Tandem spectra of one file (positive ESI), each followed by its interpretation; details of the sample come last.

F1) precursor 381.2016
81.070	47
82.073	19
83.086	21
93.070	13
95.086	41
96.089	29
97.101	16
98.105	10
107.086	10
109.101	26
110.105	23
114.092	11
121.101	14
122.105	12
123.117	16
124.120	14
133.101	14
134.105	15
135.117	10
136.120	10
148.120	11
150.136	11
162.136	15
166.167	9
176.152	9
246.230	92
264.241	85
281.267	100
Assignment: Small ions: 135.117 C10H15+, 133.101 C10H13+, 123.117 C9H15+, 121.101 C9H13+, 114.092 C6H12NO+, 109.101 C8H13+, 107.086 C8H11+, 97.101 C7H13+, 95.086 C7H11+, 93.070 C7H9+, 83.086 C6H11+, 81.070 C6H9+. Eluted at 635 s.

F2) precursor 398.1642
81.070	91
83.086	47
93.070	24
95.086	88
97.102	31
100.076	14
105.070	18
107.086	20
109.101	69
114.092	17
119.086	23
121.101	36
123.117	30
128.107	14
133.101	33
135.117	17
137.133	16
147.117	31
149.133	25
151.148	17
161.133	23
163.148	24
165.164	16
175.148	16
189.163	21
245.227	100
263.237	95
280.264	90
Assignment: Small ions: 165.164 C12H21+, 163.148 C12H19+, 161.133 C12H17+, 151.148 C11H19+, 147.117 C11H15+, 137.133 C10H17+, 135.117 C10H15+, 133.101 C10H13+, 128.107 C7H14NO+, 123.117 C9H15+, 121.101 C9H13+, 119.086 C9H11+, 114.092 C6H12NO+, 109.101 C8H13+, 107.086 C8H11+, 105.070 C8H9+, 100.076 C5H10NO+, 97.102 C7H13+, 95.086 C7H11+, 93.070 C7H9+, 83.086 C6H11+, 81.070 C6H9+. Eluted at 670 s.

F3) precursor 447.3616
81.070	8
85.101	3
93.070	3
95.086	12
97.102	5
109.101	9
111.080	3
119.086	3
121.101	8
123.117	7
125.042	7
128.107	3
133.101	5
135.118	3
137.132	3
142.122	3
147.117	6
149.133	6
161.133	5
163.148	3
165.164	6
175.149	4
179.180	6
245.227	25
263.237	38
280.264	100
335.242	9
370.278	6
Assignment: Small ions: 165.164 C12H21+, 149.133 C11H17+, 147.117 C11H15+, 123.117 C9H15+, 121.101 C9H13+, 109.101 C8H13+, 95.086 C7H11+, 81.070 C6H9+. Eluted at 649 s.

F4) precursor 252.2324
79.054	11	C6H7+
81.070	84	C6H9+
83.086	32	C6H11+
86.060	12	C4H8NO+
91.054	11	C7H7+
93.070	17	C7H9+
95.086	100	C7H11+
97.101	25	C7H13+
98.984	27
100.076	12	C5H10NO+
105.070	14	C8H9+
107.085	19	C8H11+
109.101	55	C8H13+
114.091	17	C6H12NO+
119.086	20	C9H11+
121.101	26	C9H13+
123.117	33	C9H15+
133.101	33	C10H13+
135.117	28	C10H15+
137.133	28	C10H17+
147.117	31
149.133	12	C11H17+
151.148	27	C11H19+
161.133	24
193.196	11	C14H25+
217.196	89	C16H25+
235.206	79	C16H27O+
252.233	63	C16H30NO+ (precursor)
Assignment: Likely formula C16H29NO ([M+H]+, ion C16H30NO+). Estimated probability 0.81. Eluted at 640 s.

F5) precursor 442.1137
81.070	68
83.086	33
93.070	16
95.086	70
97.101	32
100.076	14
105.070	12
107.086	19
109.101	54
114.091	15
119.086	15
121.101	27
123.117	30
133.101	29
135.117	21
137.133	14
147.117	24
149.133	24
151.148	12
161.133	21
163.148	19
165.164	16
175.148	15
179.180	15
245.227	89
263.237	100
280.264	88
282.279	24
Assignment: Small ions: 165.164 C12H21+, 163.148 C12H19+, 161.133 C12H17+, 151.148 C11H19+, 149.133 C11H17+, 147.117 C11H15+, 137.133 C10H17+, 135.117 C10H15+, 133.101 C10H13+, 123.117 C9H15+, 121.101 C9H13+, 119.086 C9H11+, 114.091 C6H12NO+, 109.101 C8H13+, 107.086 C8H11+, 105.070 C8H9+, 100.076 C5H10NO+, 97.101 C7H13+, 95.086 C7H11+, 93.070 C7H9+, 83.086 C6H11+, 81.070 C6H9+. Eluted at 675 s.

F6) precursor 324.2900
79.054	5	C6H7+
81.070	59	C6H9+
83.086	10	C6H11+
85.101	5	C6H13+
93.070	9	C7H9+
95.086	70	C7H11+
97.101	10	C7H13+
98.984	100
107.086	6	C8H11+
109.101	49	C8H13+
119.086	5	C9H11+
121.101	11	C9H13+
123.117	20	C9H15+
125.096	6	C8H13O+
127.112	5	C8H15O+
131.086	6	C10H11+
135.117	8	C10H15+
137.132	8	C10H17+
147.117	9	C11H15+
149.133	5	C11H17+
161.133	5	C12H17+
173.133	6	C13H17+
187.148	5
271.243	7	C20H31+
279.270	5
289.253	12	C20H33O+
307.264	81	C20H35O2+
324.293	18	C20H38NO2+ (precursor)
Assignment: Composition C20H38NO2+; not identified further. Estimated probability 1.00. Eluted at 640 s.

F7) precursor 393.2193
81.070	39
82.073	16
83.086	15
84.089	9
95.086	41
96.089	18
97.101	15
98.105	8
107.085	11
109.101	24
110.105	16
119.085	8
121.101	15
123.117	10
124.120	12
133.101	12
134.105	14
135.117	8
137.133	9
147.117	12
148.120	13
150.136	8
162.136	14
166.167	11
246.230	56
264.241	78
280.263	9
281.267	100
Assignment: Small ions: 147.117 C11H15+, 137.133 C10H17+, 135.117 C10H15+, 133.101 C10H13+, 123.117 C9H15+, 121.101 C9H13+, 119.085 C9H11+, 109.101 C8H13+, 107.085 C8H11+, 97.101 C7H13+, 95.086 C7H11+, 83.086 C6H11+, 81.070 C6H9+. Eluted at 662 s.

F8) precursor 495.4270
95.086	1
109.101	8	C8H13+
111.117	1
119.086	2
136.113	1
137.096	4
154.123	100	C9H16NO+
171.149	99	C9H19N2O+
197.129	4	C10H17N2O2+
214.155	14	C10H20N3O2+
381.330	1
418.369	3
435.395	15	C27H51N2O2+
Assignment: Ion formula probably C28H55N4O3+. Estimated probability 0.68. Eluted at 648 s.

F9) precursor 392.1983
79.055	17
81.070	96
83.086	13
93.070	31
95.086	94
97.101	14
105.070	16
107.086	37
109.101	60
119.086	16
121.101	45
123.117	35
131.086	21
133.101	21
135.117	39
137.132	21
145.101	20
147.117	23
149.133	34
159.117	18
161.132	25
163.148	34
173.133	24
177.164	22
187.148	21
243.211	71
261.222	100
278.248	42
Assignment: Small ions: 173.133 C13H17+, 163.148 C12H19+, 161.132 C12H17+, 159.117 C12H15+, 149.133 C11H17+, 147.117 C11H15+, 145.101 C11H13+, 137.132 C10H17+, 135.117 C10H15+, 133.101 C10H13+, 131.086 C10H11+, 123.117 C9H15+, 121.101 C9H13+, 119.086 C9H11+, 109.101 C8H13+, 107.086 C8H11+, 105.070 C8H9+, 97.101 C7H13+, 95.086 C7H11+, 93.070 C7H9+, 83.086 C6H11+, 81.070 C6H9+, 79.055 C6H7+. Formula candidates: C21H31NO4P+, score 0.21. Eluted at 644 s.

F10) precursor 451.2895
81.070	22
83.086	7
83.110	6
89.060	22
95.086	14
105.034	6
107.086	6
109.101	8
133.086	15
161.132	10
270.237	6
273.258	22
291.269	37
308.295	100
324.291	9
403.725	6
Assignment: Small ions: 133.086 C6H13O3+, 109.101 C8H13+, 107.086 C8H11+, 95.086 C7H11+, 89.060 C4H9O2+, 83.086 C6H11+, 81.070 C6H9+. Possible markers: 89.060 (polyethylene glycol unit). Eluted at 655 s.

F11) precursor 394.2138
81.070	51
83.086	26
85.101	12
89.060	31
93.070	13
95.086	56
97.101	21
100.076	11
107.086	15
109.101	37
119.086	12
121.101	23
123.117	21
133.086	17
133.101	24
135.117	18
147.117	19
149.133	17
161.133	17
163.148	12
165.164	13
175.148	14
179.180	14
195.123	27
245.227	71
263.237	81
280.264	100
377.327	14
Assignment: Small ions: 165.164 C12H21+, 163.148 C12H19+, 161.133 C12H17+, 149.133 C11H17+, 147.117 C11H15+, 135.117 C10H15+, 133.101 C10H13+, 133.086 C6H13O3+, 123.117 C9H15+, 121.101 C9H13+, 119.086 C9H11+, 109.101 C8H13+, 107.086 C8H11+, 100.076 C5H10NO+, 97.101 C7H13+, 95.086 C7H11+, 93.070 C7H9+, 89.060 C4H9O2+, 85.101 C6H13+, 83.086 C6H11+, 81.070 C6H9+. Possible markers: 133.086 (polyethylene glycol unit), 89.060 (polyethylene glycol unit). Eluted at 661 s.

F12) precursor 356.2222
81.070	22	C6H9+
83.086	9	C6H11+
93.070	8	C7H9+
95.086	19	C7H11+
96.089	5
97.101	8	C7H13+
109.101	16	C8H13+
111.081	6	C7H11O+
121.101	7	C9H13+
123.117	7	C9H15+
135.117	9	C10H15+
149.132	9	C11H17+
163.149	5	C12H19+
178.167	6
222.104	17	C16H14O+•
243.196	10
244.215	13
251.143	62	C18H19O+
262.226	22
279.138	100	C19H19O2+
279.251	19
293.249	15
311.165	9	C20H23O3+
321.242	7
321.280	8
328.228	6	C21H30NO2+
339.289	7
356.223	12	C22H30NO3+ (precursor)
Assignment: Composition C22H30NO3+; not identified further. This scan alone may not settle the call. Estimated probability 0.97. Eluted at 639 s.

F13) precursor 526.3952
89.060	10	C4H9O2+
95.085	3
97.101	1
101.060	2
133.065	1
133.086	6	C6H13O3+
140.107	13	C8H14NO+
157.134	23
177.112	1
183.113	1
200.140	5
227.201	100	C14H27O2+
327.203	1
421.379	5
Assignment: Ion formula probably C26H56NO9+. Likely class: Fatty Acyls. Estimated probability 0.83. Eluted at 642 s.

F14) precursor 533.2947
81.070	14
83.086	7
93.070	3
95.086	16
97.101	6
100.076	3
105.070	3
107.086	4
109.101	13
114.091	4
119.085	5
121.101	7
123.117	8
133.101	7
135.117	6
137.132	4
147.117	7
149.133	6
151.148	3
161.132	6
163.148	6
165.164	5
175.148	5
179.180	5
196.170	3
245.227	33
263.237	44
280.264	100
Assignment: Small ions: 165.164 C12H21+, 163.148 C12H19+, 161.132 C12H17+, 149.133 C11H17+, 147.117 C11H15+, 135.117 C10H15+, 133.101 C10H13+, 123.117 C9H15+, 121.101 C9H13+, 109.101 C8H13+, 97.101 C7H13+, 95.086 C7H11+, 83.086 C6H11+, 81.070 C6H9+. Formula candidates: C31H41N4O2S+, score 0.11. Eluted at 658 s.

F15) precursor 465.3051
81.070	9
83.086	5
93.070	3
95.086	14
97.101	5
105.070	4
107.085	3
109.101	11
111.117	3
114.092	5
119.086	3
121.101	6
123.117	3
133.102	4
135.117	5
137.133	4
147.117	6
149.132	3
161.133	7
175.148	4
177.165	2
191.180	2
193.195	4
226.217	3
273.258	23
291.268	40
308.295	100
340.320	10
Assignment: Small ions: 161.133 C12H17+, 147.117 C11H15+, 135.117 C10H15+, 121.101 C9H13+, 109.101 C8H13+, 95.086 C7H11+, 83.086 C6H11+, 81.070 C6H9+. Eluted at 683 s.

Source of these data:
Source given for the study: environmental samples
Mass spectrometer: Q Exactive
Study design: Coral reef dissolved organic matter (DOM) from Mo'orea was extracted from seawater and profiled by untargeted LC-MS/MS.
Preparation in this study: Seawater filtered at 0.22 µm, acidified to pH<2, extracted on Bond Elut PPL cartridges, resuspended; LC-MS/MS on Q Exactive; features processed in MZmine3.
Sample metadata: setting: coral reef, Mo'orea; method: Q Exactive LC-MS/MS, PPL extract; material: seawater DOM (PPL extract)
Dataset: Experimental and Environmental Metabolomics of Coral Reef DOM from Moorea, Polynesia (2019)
